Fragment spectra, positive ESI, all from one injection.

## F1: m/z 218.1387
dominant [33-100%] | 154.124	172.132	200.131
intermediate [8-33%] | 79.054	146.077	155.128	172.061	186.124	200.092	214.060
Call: Neutral losses: CH2O2 to 172.132. No formula scored well. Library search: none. RT = 65 s

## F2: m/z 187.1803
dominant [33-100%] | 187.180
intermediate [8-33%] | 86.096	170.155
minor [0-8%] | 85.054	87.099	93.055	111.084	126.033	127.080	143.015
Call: Composition C10H23N2O+; not identified further. A better scan would help confirm this. RT = 65 s

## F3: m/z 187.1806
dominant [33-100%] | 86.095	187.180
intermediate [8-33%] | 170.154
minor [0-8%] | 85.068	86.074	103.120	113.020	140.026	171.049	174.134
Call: Composition C10H23N2O+; not identified further. A better scan would help confirm this. RT = 66 s

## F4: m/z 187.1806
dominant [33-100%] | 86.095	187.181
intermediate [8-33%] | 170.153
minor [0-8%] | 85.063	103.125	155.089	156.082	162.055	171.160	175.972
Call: Composition C10H23N2O+; not identified further. A better scan would help confirm this. RT = 67 s

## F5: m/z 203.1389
dominant [33-100%] | 132.101 [C6H14NO2+ (C3H5NO lost)]	186.148	203.138 [precursor]
intermediate [8-33%] | 86.091	132.044	140.109	157.132 [C8H17N2O+ (CH2O2 lost)]	181.082	188.115	201.217
Call: Ion formula probably C9H19N2O3+. (p = 0.89). RT = 67 s

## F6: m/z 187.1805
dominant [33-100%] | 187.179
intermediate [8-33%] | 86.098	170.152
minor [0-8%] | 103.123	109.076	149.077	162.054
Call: Composition C10H23N2O+; not identified further. A better scan would help confirm this. RT = 67 s

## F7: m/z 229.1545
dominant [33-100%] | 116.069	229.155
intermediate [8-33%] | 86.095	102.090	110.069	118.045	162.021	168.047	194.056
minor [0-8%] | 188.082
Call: Likely formula C11H20N2O3 ([M+H]+, ion C11H21N2O3+). Much of the strong signal is not assigned to this ion. RT = 69 s

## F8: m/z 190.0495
dominant [33-100%] | 162.054 [C9H8NO2+ (CO lost)]	190.048 [precursor]
intermediate [8-33%] | 112.085	130.065	148.046	157.027	162.096	171.065	173.023	175.057
Call: [M+H]+ of C10H7NO3; best candidate, uncertain: Kynurenic acid, O=C(O)c1cc(=O)c2ccccc2[nH]1. A better scan would help confirm this. (p = 0.60). RT = 70 s.
Candidates for C10H7NO3 [M+H]+, with the chance of each: 60% Kynurenic acid, O=C(O)c1cc(=O)c2ccccc2[nH]1; 4% 8-hydroxy-2-quinolinecarboxylic acid, O=C(O)c1ccc2cccc(O)c2n1; 36% not listed

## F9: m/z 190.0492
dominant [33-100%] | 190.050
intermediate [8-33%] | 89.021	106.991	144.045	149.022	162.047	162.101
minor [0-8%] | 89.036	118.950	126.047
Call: Ion formula probably C10H8NO3+. A better scan would help confirm this. RT = 71 s

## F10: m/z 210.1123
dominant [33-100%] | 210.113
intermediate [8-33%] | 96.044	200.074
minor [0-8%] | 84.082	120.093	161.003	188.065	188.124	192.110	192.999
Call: Likely formula C11H15NO3 ([M+H]+, ion C11H16NO3+). RT = 72 s

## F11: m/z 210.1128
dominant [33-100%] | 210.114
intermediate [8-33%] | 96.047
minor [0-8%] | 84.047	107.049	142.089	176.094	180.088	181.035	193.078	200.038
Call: Fragments with one fitting formula: 107.049 C7H7O+. No formula scored well. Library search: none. RT = 73 s

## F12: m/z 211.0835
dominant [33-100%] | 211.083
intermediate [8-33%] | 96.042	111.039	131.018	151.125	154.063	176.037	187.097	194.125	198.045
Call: Ion formula probably C8H11N4O3+. A better scan would help confirm this. RT = 73 s

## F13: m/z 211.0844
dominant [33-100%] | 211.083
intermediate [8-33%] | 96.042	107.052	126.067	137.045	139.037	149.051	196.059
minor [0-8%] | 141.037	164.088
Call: No formula scored well. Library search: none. RT = 74 s

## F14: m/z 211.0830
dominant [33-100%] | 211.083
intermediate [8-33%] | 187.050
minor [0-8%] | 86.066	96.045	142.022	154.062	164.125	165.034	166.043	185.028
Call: Composition C8H11N4O3+; not identified further. A better scan would help confirm this. RT = 76 s

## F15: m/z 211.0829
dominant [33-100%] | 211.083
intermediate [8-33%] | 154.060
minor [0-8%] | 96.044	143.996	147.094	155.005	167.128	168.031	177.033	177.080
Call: [M+H]+ of C8H10N4O3; best candidate, uncertain: 1,3,7-trimethyluric acid, Cn1c(=O)c2c(nc(O)n2C)n(C)c1=O. RT = 77 s

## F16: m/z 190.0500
dominant [33-100%] | 162.055 [C9H8NO2+ (CO lost)]	190.051 [precursor]
intermediate [8-33%] | 144.038	163.058
minor [0-8%] | 84.960	101.057	124.073	159.048	171.053	180.087
Call: [M+H]+ of C10H7NO3; best candidate, uncertain: Kynurenic acid, O=C(O)c1cc(=O)c2ccccc2[nH]1. A better scan would help confirm this. (p = 0.60). RT = 77 s.
Candidates for C10H7NO3 [M+H]+, with the chance of each: 60% Kynurenic acid, O=C(O)c1cc(=O)c2ccccc2[nH]1; 4% 8-hydroxy-2-quinolinecarboxylic acid, O=C(O)c1ccc2cccc(O)c2n1; 36% not listed

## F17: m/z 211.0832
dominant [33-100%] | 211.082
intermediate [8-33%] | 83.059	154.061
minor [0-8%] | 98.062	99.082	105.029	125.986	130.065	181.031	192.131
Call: Ion formula probably C8H11N4O3+. A better scan would help confirm this. RT = 78 s

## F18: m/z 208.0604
dominant [33-100%] | 162.054 [C9H8NO2+ (CH2O2 lost)]
intermediate [8-33%] | 124.002	129.102	144.040	145.046	161.053	163.054	170.054	190.050 [C10H8NO3+ (H2O lost)]	208.059 [precursor]
Call: Ion formula probably C10H10NO4+. (p = 0.90). RT = 78 s.
Candidates for C10H9NO4 [M+H]+, with the chance of each: 10% 6,8-dihydroxy-3,4-dihydroisoquinoline-3-carboxylic acid, O=C(O)C1Cc2cc(O)cc(O)c2C=N1; 3% 2-methyl-5,6-dioxo-1,3-dihydroindole-2-carboxylic acid, CC1(C(=O)O)CC2=CC(=O)C(=O)C=C2N1; 87% not listed

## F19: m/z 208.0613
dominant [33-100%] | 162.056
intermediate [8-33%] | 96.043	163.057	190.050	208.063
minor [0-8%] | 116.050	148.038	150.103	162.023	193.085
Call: Composition C10H10NO4+; not identified further. A better scan would help confirm this. RT = 79 s

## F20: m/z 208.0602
dominant [33-100%] | 162.054 [C9H8NO2+ (CH2O2 lost)]
intermediate [8-33%] | 96.043 [C5H6NO+ (C5H4O3 lost)]	116.051	163.056	184.039	190.052	208.058 [precursor]
minor [0-8%] | 130.064 [C9H8N+ (CH2O4 lost)]	144.051	148.038 [C8H6NO2+ (C2H4O2 lost)]
Call: Likely formula C10H9NO4 ([M+H]+, ion C10H10NO4+). A better scan would help confirm this. (p = 0.74). RT = 80 s

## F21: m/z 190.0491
dominant [33-100%] | 162.054 [C9H8NO2+ (CO lost)]	190.050 [precursor]
intermediate [8-33%] | 116.053	144.047
minor [0-8%] | 136.069	152.049	162.026
Call: [M+H]+ of C10H7NO3; best candidate, uncertain: Kynurenic acid, O=C(O)c1cc(=O)c2ccccc2[nH]1. A better scan would help confirm this. (p = 0.70). RT = 80 s.
Candidates for C10H7NO3 [M+H]+, with the chance of each: 70% Kynurenic acid, O=C(O)c1cc(=O)c2ccccc2[nH]1; 3% 8-hydroxy-2-quinolinecarboxylic acid, O=C(O)c1ccc2cccc(O)c2n1; 27% not listed

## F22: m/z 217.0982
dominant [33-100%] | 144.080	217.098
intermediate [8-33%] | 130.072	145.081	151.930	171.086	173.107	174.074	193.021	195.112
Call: Neutral losses: CO2 to 173.107. Fragments with one fitting formula: 173.107 C11H13N2+, 144.080 C10H10N+. No formula scored well. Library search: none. RT = 80 s

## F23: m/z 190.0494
dominant [33-100%] | 162.055 [C9H8NO2+ (CO lost)]	190.049 [precursor]
intermediate [8-33%] | 89.034	120.089	144.046	163.051	164.108
minor [0-8%] | 99.005	125.098	172.004
Call: Likely formula C10H7NO3 ([M+H]+, ion C10H8NO3+). A better scan would help confirm this. (p = 0.75). RT = 81 s.
Candidates for C10H7NO3 [M+H]+, with the chance of each: 11% Kynurenic acid, O=C(O)c1cc(=O)c2ccccc2[nH]1; 4% 8-hydroxy-2-quinolinecarboxylic acid, O=C(O)c1ccc2cccc(O)c2n1; 85% not listed

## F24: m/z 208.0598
dominant [33-100%] | 162.055 [C9H8NO2+ (CH2O2 lost)]
intermediate [8-33%] | 162.030	163.057	190.047	208.062 [precursor]
minor [0-8%] | 117.056	121.020	123.043 [C7H7O2+ (C3H3NO2 lost)]	147.002	161.892
Call: Likely formula C10H9NO4 ([M+H]+, ion C10H10NO4+). A better scan would help confirm this. (p = 0.92). RT = 81 s

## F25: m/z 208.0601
dominant [33-100%] | 162.055 [C9H8NO2+ (CH2O2 lost)]
intermediate [8-33%] | 190.051	208.059 [precursor]
minor [0-8%] | 163.060	191.051
Call: Likely formula C10H9NO4 ([M+H]+, ion C10H10NO4+). A better scan would help confirm this. (p = 0.92). RT = 82 s

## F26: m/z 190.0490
dominant [33-100%] | 162.054 [C9H8NO2+ (CO lost)]	190.049 [precursor]
intermediate [8-33%] | 116.051	172.038 [C10H6NO2+ (H2O lost)]
minor [0-8%] | 117.013	131.044	146.052	163.062	168.947	172.058
Call: Ion formula probably C10H8NO3+. A better scan would help confirm this. (p = 0.64). RT = 82 s.
Candidates for C10H7NO3 [M+H]+, with the chance of each: 43% Kynurenic acid, O=C(O)c1cc(=O)c2ccccc2[nH]1; 3% 8-hydroxy-2-quinolinecarboxylic acid, O=C(O)c1ccc2cccc(O)c2n1; 54% not listed

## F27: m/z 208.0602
dominant [33-100%] | 162.055 [C9H8NO2+ (CH2O2 lost)]
intermediate [8-33%] | 163.057	190.049 [C10H8NO3+ (H2O lost)]	208.059 [precursor]
minor [0-8%] | 190.026
Call: Likely formula C10H9NO4 ([M+H]+, ion C10H10NO4+). A better scan would help confirm this. (p = 0.92). RT = 83 s

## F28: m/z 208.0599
dominant [33-100%] | 162.054 [C9H8NO2+ (CH2O2 lost)]
intermediate [8-33%] | 116.046	144.043	163.054	190.054
minor [0-8%] | 106.033	123.044 [C7H7O2+ (C3H3NO2 lost)]	148.039 [C8H6NO2+ (C2H4O2 lost)]	168.050	170.057
Call: Likely formula C10H9NO4 ([M+H]+, ion C10H10NO4+). A better scan would help confirm this. (p = 0.87). RT = 84 s.
Candidates for C10H9NO4 [M+H]+, with the chance of each: 6% 2-(6-hydroxy-2-oxo-1,3-dihydroindol-3-yl)acetic acid, O=C(O)CC1C(=O)Nc2cc(O)ccc21; 6% 2-(7-hydroxy-2-oxo-1,3-dihydroindol-3-yl)acetic acid, O=C(O)CC1C(=O)Nc2c(O)cccc21; 4% 2-(5-hydroxy-2-oxo-1,3-dihydroindol-3-yl)acetic acid, O=C(O)CC1C(=O)Nc2ccc(O)cc21 (in silico); 84% not listed

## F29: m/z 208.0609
dominant [33-100%] | 162.054 [C9H8NO2+ (CH2O2 lost)]
intermediate [8-33%] | 163.057	190.048 [C10H8NO3+ (H2O lost)]	208.063
minor [0-8%] | 116.050	193.047
Call: Likely formula C10H9NO4 ([M+H]+, ion C10H10NO4+). A better scan would help confirm this. (p = 0.92). RT = 84 s

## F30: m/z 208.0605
dominant [33-100%] | 162.055 [C9H8NO2+ (CH2O2 lost)]
intermediate [8-33%] | 134.057	163.058	190.050 [C10H8NO3+ (H2O lost)]
minor [0-8%] | 84.076	116.053	147.094	164.113	186.085	189.033
Call: Likely formula C10H9NO4 ([M+H]+, ion C10H10NO4+). A better scan would help confirm this. (p = 0.93). RT = 85 s.
Candidates for C10H9NO4 [M+H]+, with the chance of each: 12% 2-(7-hydroxy-2-oxo-1,3-dihydroindol-3-yl)acetic acid, O=C(O)CC1C(=O)Nc2c(O)cccc21; 4% 2-(6-hydroxy-2-oxo-1,3-dihydroindol-3-yl)acetic acid, O=C(O)CC1C(=O)Nc2cc(O)ccc21; 3% 2-(5-hydroxy-2-oxo-1,3-dihydroindol-3-yl)acetic acid, O=C(O)CC1C(=O)Nc2ccc(O)cc21 (in silico); 81% not listed

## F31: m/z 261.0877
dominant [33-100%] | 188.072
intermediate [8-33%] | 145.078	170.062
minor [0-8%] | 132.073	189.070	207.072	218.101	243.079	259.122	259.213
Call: Ion formula probably C13H13N2O4+. A better scan would help confirm this. RT = 86 s

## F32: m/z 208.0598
dominant [33-100%] | 162.055 [C9H8NO2+ (CH2O2 lost)]
intermediate [8-33%] | 163.057	190.046
minor [0-8%] | 134.061	144.043
Call: Likely formula C10H9NO4 ([M+H]+, ion C10H10NO4+). A better scan would help confirm this. (p = 0.90). RT = 86 s.
Candidates for C10H9NO4 [M+H]+, with the chance of each: 12% 2-(7-hydroxy-2-oxo-1,3-dihydroindol-3-yl)acetic acid, O=C(O)CC1C(=O)Nc2c(O)cccc21; 4% 2-(6-hydroxy-2-oxo-1,3-dihydroindol-3-yl)acetic acid, O=C(O)CC1C(=O)Nc2cc(O)ccc21; 3% 2-(5-hydroxy-2-oxo-1,3-dihydroindol-3-yl)acetic acid, O=C(O)CC1C(=O)Nc2ccc(O)cc21 (in silico); 81% not listed

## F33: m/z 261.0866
dominant [33-100%] | 188.070 [C11H10NO2+ (C2H3NO2 lost)]
intermediate [8-33%] | 115.053	142.065 [C10H8N+ (C3H5NO4 lost)]	170.062	170.091	189.074	217.094	242.144	246.110	261.087 [precursor]
Call: Likely formula C13H12N2O4 ([M+H]+, ion C13H13N2O4+). (p = 0.78). RT = 87 s.
Candidates for C13H12N2O4 [M+H]+, with the chance of each: 32% O=C(O)C1Cc2c([nH]c3ccccc23)C(C(=O)O)N1; 68% not listed

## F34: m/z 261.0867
dominant [33-100%] | 188.070 [C11H10NO2+ (C2H3NO2 lost)]
intermediate [8-33%] | 145.075 [C9H9N2+ (C4H4O4 lost)]	170.058
minor [0-8%] | 189.076	213.079	217.097 [C12H13N2O2+ (CO2 lost)]	227.093	238.155	252.040	253.076
Call: Ion formula probably C13H13N2O4+. A better scan would help confirm this. (p = 0.75). RT = 87 s.
Candidates for C13H12N2O4 [M+H]+, with the chance of each: 14% O=C(O)C1Cc2c([nH]c3ccccc23)C(C(=O)O)N1; 86% not listed

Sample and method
Sample origin: Homo sapiens
Mass spectrometer: maXis
Material: feces
Method: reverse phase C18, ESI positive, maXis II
Clinical group: liver cirrhosis
Extract: methanol-water (1:1)
Study: twin study
